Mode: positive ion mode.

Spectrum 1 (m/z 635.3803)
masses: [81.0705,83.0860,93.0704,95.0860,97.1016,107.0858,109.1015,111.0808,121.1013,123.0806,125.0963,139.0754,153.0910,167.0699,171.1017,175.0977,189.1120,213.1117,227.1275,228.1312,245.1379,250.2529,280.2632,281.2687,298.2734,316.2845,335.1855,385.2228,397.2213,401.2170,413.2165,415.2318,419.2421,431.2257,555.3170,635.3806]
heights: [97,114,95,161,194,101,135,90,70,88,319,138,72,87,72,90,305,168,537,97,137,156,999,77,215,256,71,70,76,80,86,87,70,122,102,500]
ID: By mass alone: 121.1013 C9H13+, 111.0808 C7H11O+, 109.1015 C8H13+, 107.0858 C8H11+, 97.1016 C7H13+, 95.0860 C7H11+, 93.0704 C7H9+, 83.0860 C6H11+, 81.0705 C6H9+. Retention 271 s.

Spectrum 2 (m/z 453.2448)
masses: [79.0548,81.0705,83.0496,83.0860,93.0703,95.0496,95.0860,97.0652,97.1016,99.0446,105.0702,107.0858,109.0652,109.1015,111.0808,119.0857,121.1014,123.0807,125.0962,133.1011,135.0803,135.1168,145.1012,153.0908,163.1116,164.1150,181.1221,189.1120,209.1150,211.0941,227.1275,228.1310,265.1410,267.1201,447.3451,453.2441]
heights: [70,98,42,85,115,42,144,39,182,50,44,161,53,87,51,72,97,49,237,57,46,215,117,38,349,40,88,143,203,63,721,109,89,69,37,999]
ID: Ion formula probably C22H38NaO8+. Another ion of the same compound would help confirm this. Estimated probability 0.84. Retention 264 s.
Peak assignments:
- m/z 453.2441 precursor
- m/z 267.1201 C12H20NaO5+
- m/z 265.1410 C13H22NaO4+
- m/z 227.1275 C12H19O4+
- m/z 211.0941 C9H16NaO4+
- m/z 209.1150 C10H18NaO3+
- m/z 189.1120 C9H17O4+
- m/z 181.1221 C11H17O2+
- m/z 163.1116 C11H15O+
- m/z 153.0908 C9H13O2+
- m/z 145.1012 C11H13+
- m/z 135.1168 C10H15+
- m/z 135.0803 C9H11O+
- m/z 133.1011 C10H13+
- m/z 121.1014 C9H13+
- m/z 119.0857 C9H11+
- m/z 111.0808 C7H11O+
- m/z 109.1015 C8H13+
- m/z 109.0652 C7H9O+
- m/z 107.0858 C8H11+
- m/z 105.0702 C8H9+
- m/z 99.0446 C5H7O2+
- m/z 97.1016 C7H13+
- m/z 97.0652 C6H9O+
- m/z 95.0860 C7H11+
- m/z 95.0496 C6H7O+
- m/z 93.0703 C7H9+
- m/z 83.0860 C6H11+
- m/z 83.0496 C5H7O+
- m/z 81.0705 C6H9+
- m/z 79.0548 C6H7+

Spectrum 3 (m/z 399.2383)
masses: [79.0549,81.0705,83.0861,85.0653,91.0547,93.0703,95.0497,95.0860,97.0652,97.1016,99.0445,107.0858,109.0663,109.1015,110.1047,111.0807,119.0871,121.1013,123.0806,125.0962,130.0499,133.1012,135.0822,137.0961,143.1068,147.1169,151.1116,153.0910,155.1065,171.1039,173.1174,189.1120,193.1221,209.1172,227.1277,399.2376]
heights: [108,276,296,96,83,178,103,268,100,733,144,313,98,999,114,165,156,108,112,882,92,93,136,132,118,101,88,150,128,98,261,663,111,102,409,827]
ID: Ion C21H35O7+, likely [M+H]+ of C21H34O7; structure open. Estimated probability 0.72. Retention 269 s.
Peak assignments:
- m/z 399.2376 precursor
- m/z 227.1277 C12H19O4+
- m/z 209.1172 C12H17O3+
- m/z 193.1221 C12H17O2+
- m/z 189.1120 C9H17O4+
- m/z 173.1174 C9H17O3+
- m/z 155.1065 C9H15O2+
- m/z 153.0910 C9H13O2+
- m/z 151.1116 C10H15O+
- m/z 147.1169 C11H15+
- m/z 143.1068 C8H15O2+
- m/z 137.0961 C9H13O+
- m/z 133.1012 C10H13+
- m/z 121.1013 C9H13+
- m/z 111.0807 C7H11O+
- m/z 109.1015 C8H13+
- m/z 107.0858 C8H11+
- m/z 99.0445 C5H7O2+
- m/z 97.1016 C7H13+
- m/z 97.0652 C6H9O+
- m/z 95.0860 C7H11+
- m/z 95.0497 C6H7O+
- m/z 93.0703 C7H9+
- m/z 91.0547 C7H7+
- m/z 85.0653 C5H9O+
- m/z 83.0861 C6H11+
- m/z 81.0705 C6H9+
- m/z 79.0549 C6H7+

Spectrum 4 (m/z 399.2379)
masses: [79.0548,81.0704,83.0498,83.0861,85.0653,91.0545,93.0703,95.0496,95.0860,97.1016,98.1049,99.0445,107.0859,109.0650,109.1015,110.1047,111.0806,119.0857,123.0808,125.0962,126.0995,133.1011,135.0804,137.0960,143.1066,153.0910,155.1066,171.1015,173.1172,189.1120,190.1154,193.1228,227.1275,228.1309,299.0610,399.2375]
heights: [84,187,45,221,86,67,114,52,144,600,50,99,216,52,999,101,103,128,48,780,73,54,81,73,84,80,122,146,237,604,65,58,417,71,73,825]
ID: Ion C21H35O7+, likely [M+H]+ of C21H34O7; structure open. Estimated probability 0.73. Retention 262 s.
Peak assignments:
- m/z 399.2375 precursor
- m/z 227.1275 C12H19O4+
- m/z 193.1228 C12H17O2+
- m/z 189.1120 C9H17O4+
- m/z 173.1172 C9H17O3+
- m/z 171.1015 C9H15O3+
- m/z 155.1066 C9H15O2+
- m/z 153.0910 C9H13O2+
- m/z 143.1066 C8H15O2+
- m/z 137.0960 C9H13O+
- m/z 135.0804 C9H11O+
- m/z 133.1011 C10H13+
- m/z 119.0857 C9H11+
- m/z 111.0806 C7H11O+
- m/z 109.1015 C8H13+
- m/z 109.0650 C7H9O+
- m/z 107.0859 C8H11+
- m/z 99.0445 C5H7O2+
- m/z 97.1016 C7H13+
- m/z 95.0860 C7H11+
- m/z 95.0496 C6H7O+
- m/z 93.0703 C7H9+
- m/z 91.0545 C7H7+
- m/z 85.0653 C5H9O+
- m/z 83.0861 C6H11+
- m/z 83.0498 C5H7O+
- m/z 81.0704 C6H9+
- m/z 79.0548 C6H7+

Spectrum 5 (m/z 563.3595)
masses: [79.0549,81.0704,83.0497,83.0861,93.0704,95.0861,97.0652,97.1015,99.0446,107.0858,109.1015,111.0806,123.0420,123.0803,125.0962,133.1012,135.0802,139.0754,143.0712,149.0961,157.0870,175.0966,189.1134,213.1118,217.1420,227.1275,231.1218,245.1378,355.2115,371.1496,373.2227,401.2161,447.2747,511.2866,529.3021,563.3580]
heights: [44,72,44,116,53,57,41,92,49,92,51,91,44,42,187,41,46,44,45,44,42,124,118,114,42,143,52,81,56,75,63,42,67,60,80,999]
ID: By mass alone: 157.0870 C8H13O3+, 143.0712 C7H11O3+, 133.1012 C10H13+, 111.0806 C7H11O+, 109.1015 C8H13+, 107.0858 C8H11+, 99.0446 C5H7O2+, 97.1015 C7H13+, 97.0652 C6H9O+, 95.0861 C7H11+, 93.0704 C7H9+, 83.0861 C6H11+, 83.0497 C5H7O+, 81.0704 C6H9+, 79.0549 C6H7+. Formula candidates: C32H51O8+ (score 0.16, explains 86%). Retention 267 s.

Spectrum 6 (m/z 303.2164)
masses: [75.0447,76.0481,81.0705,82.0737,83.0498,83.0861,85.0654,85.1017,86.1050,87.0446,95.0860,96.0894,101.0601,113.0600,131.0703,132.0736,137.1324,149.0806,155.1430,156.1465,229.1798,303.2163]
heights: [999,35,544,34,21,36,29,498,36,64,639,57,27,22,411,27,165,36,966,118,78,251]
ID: Ion formula probably C16H31O5+. Estimated probability 0.63. Retention 272 s.
Peak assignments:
- m/z 303.2163 precursor
- m/z 229.1798 C13H25O3+ loss of C3H6O2
- m/z 155.1430 C10H19O+
- m/z 137.1324 C10H17+
- m/z 131.0703 C6H11O3+
- m/z 95.0860 C7H11+
- m/z 87.0446 C4H7O2+
- m/z 85.1017 C6H13+
- m/z 81.0705 C6H9+
- m/z 75.0447 C3H7O2+

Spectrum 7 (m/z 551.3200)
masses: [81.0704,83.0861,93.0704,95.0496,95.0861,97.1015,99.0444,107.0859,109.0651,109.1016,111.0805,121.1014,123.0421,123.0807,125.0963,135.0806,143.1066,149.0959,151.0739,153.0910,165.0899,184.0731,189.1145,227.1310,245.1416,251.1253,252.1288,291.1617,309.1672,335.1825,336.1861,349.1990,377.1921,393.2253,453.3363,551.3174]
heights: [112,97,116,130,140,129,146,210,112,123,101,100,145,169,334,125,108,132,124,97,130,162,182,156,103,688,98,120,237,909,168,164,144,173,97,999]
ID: By mass alone: 121.1014 C9H13+, 109.1016 C8H13+, 109.0651 C7H9O+, 107.0859 C8H11+, 99.0444 C5H7O2+, 97.1015 C7H13+, 95.0861 C7H11+, 95.0496 C6H7O+, 93.0704 C7H9+, 83.0861 C6H11+, 81.0704 C6H9+. Retention 260 s.

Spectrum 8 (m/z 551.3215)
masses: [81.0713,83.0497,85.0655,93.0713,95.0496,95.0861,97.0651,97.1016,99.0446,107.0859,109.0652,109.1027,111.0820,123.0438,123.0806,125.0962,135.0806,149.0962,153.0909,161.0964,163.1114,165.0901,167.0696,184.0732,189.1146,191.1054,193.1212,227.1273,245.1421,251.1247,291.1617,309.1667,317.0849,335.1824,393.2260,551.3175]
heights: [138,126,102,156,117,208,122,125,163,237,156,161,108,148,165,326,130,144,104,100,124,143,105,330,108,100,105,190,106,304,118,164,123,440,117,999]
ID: By mass alone: 135.0806 C9H11O+, 109.0652 C7H9O+, 107.0859 C8H11+, 99.0446 C5H7O2+, 97.1016 C7H13+, 97.0651 C6H9O+, 95.0861 C7H11+, 95.0496 C6H7O+, 85.0655 C5H9O+, 83.0497 C5H7O+. Retention 266 s.

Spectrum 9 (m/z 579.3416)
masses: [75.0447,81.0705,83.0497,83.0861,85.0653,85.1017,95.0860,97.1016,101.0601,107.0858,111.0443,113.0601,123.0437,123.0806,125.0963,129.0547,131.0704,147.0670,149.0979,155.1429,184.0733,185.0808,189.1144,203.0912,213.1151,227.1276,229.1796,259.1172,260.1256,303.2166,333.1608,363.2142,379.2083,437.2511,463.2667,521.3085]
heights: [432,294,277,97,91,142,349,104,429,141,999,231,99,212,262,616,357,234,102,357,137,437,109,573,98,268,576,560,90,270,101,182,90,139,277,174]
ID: By mass alone: 113.0601 C6H9O2+, 111.0443 C6H7O2+, 107.0858 C8H11+, 101.0601 C5H9O2+, 97.1016 C7H13+, 95.0860 C7H11+, 85.1017 C6H13+, 85.0653 C5H9O+, 83.0861 C6H11+, 83.0497 C5H7O+, 81.0705 C6H9+, 75.0447 C3H7O2+. Formula candidates: C34H47N2O6+ (score 0.19, explains 92%). Retention 266 s.

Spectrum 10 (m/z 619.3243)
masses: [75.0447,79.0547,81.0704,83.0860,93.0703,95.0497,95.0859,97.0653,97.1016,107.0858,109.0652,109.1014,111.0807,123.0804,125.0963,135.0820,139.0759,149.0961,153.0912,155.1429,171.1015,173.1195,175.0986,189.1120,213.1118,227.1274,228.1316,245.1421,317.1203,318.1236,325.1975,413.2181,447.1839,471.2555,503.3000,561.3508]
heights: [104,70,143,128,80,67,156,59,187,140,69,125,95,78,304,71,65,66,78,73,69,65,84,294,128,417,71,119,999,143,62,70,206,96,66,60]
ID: By mass alone: 111.0807 C7H11O+, 109.1014 C8H13+, 109.0652 C7H9O+, 107.0858 C8H11+, 97.1016 C7H13+, 97.0653 C6H9O+, 95.0859 C7H11+, 95.0497 C6H7O+, 93.0703 C7H9+, 83.0860 C6H11+, 81.0704 C6H9+, 79.0547 C6H7+, 75.0447 C3H7O2+. Retention 271 s.

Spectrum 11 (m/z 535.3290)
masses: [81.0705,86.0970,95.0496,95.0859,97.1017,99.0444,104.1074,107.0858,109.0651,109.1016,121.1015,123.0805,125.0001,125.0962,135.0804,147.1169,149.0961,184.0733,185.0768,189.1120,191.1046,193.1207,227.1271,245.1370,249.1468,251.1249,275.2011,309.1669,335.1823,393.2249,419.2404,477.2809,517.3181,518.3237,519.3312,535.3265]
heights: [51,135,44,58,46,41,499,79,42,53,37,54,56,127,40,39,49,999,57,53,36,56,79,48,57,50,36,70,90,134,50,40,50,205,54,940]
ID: By mass alone: 109.1016 C8H13+, 107.0858 C8H11+, 104.1074 C5H14NO+, 95.0859 C7H11+, 86.0970 C5H12N+, 81.0705 C6H9+. Retention 266 s.

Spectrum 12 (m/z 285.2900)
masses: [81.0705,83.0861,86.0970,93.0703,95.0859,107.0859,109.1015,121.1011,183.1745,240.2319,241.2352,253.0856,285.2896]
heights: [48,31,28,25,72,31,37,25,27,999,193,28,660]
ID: [M+H]+ of C17H36N2O; probably N-[3-(Dimethylamino)propyl]dodecanamide, CCCCCCCCCCCC(=O)NCCCN(C)C or a near isomer. Estimated probability 0.87. Retention 269 s.
Ranked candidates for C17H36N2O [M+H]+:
- N-[3-(Dimethylamino)propyl]dodecanamide, CCCCCCCCCCCC(=O)NCCCN(C)C, p=0.87
- none of these, p=0.13
Peak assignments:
- m/z 285.2896 precursor
- m/z 240.2319 C15H30NO+ loss of C2H7N
- m/z 95.0859 C7H11+
- m/z 81.0705 C6H9+

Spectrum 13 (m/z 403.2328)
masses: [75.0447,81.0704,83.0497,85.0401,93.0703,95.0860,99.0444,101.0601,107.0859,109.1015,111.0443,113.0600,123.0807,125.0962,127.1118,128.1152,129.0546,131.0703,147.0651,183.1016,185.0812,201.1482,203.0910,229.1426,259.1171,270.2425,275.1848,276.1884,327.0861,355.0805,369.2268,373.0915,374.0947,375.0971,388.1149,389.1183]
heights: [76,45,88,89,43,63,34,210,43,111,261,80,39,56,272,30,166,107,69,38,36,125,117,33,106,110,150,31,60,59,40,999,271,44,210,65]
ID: Ion formula probably C20H35O8+. Estimated probability 0.77. Retention 263 s.
Peak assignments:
- m/z 275.1848 C14H27O5+
- m/z 259.1171 C12H19O6+
- m/z 203.0910 C9H15O5+
- m/z 201.1482 C11H21O3+
- m/z 147.0651 C6H11O4+
- m/z 131.0703 C6H11O3+
- m/z 129.0546 C6H9O3+
- m/z 127.1118 C8H15O+
- m/z 113.0600 C6H9O2+
- m/z 111.0443 C6H7O2+
- m/z 109.1015 C8H13+
- m/z 107.0859 C8H11+
- m/z 101.0601 C5H9O2+
- m/z 95.0860 C7H11+
- m/z 93.0703 C7H9+
- m/z 83.0497 C5H7O+
- m/z 81.0704 C6H9+
- m/z 75.0447 C3H7O2+

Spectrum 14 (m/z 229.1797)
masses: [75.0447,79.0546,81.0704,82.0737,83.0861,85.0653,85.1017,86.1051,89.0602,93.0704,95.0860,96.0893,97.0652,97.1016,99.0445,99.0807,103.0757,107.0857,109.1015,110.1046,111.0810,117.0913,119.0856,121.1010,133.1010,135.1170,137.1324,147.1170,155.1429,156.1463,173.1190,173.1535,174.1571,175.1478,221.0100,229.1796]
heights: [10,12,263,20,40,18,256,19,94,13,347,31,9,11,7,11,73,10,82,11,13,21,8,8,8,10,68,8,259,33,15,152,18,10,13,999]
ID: Likely the lipid MG 10:0 (C13H26O4, [M+H-H2O]+). Estimated probability 0.74. Retention 272 s.
Peak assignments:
- m/z 229.1796 precursor
- m/z 173.1535 C10H21O2+ loss of C3H4O
- m/z 155.1429 C10H19O+ loss of C3H6O2
- m/z 137.1324 C10H17+ loss of C3H8O3
- m/z 117.0913 C6H13O2+
- m/z 109.1015 C8H13+
- m/z 103.0757 C5H11O2+
- m/z 95.0860 C7H11+
- m/z 85.1017 C6H13+
- m/z 85.0653 C5H9O+
- m/z 83.0861 C6H11+
- m/z 81.0704 C6H9+

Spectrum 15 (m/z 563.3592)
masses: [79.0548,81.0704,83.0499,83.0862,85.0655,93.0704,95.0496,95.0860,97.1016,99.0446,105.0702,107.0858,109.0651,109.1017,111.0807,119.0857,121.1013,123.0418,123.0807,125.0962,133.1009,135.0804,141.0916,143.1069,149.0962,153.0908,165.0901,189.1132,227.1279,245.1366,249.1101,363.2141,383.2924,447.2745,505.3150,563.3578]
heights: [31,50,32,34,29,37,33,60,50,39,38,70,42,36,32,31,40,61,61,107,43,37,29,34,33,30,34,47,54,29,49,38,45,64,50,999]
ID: By mass alone: 143.1069 C8H15O2+, 141.0916 C8H13O2+, 133.1009 C10H13+, 121.1013 C9H13+, 119.0857 C9H11+, 111.0807 C7H11O+, 109.1017 C8H13+, 109.0651 C7H9O+, 107.0858 C8H11+, 105.0702 C8H9+, 99.0446 C5H7O2+, 97.1016 C7H13+, 95.0860 C7H11+, 95.0496 C6H7O+, 93.0704 C7H9+, 85.0655 C5H9O+, 83.0862 C6H11+, 83.0499 C5H7O+, 81.0704 C6H9+, 79.0548 C6H7+. Retention 272 s.

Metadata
Sample origin: Homo sapiens
MS platform: Q Exactive
Material: skin swab
Title: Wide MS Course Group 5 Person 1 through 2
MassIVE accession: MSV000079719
